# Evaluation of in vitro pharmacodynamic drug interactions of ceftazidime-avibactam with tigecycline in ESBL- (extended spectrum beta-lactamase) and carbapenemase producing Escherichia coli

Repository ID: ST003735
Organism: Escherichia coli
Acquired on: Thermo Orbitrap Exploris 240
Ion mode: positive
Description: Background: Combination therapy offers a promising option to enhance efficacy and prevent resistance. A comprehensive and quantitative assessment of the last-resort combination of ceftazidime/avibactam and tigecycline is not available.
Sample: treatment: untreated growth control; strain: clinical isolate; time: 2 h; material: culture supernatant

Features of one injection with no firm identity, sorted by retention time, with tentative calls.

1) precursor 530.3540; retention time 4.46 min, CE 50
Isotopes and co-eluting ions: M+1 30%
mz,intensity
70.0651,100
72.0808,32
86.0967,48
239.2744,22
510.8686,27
Small ions: 86.0967 C5H12N+, 72.0808 C4H10N+, 70.0651 C4H8N+.

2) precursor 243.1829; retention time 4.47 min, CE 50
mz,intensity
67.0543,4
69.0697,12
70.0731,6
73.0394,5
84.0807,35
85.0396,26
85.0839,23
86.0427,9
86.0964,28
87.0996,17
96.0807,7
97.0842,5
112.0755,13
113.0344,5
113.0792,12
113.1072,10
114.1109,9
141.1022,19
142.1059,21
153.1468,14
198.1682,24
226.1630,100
Small ions: 141.1022 C7H13N2O+, 113.1072 C6H13N2+, 113.0344 C4H5N2O2+, 112.0755 C6H10NO+, 96.0807 C6H10N+, 86.0964 C5H12N+, 85.0396 C3H5N2O+, 84.0807 C5H10N+, 69.0697 C5H9+. The spectrum may be mixed.

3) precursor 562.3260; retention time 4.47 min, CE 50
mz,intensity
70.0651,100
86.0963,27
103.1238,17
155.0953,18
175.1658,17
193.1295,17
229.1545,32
Small ions: 86.0963 C5H12N+, 70.0651 C4H8N+. The spectrum may be mixed.
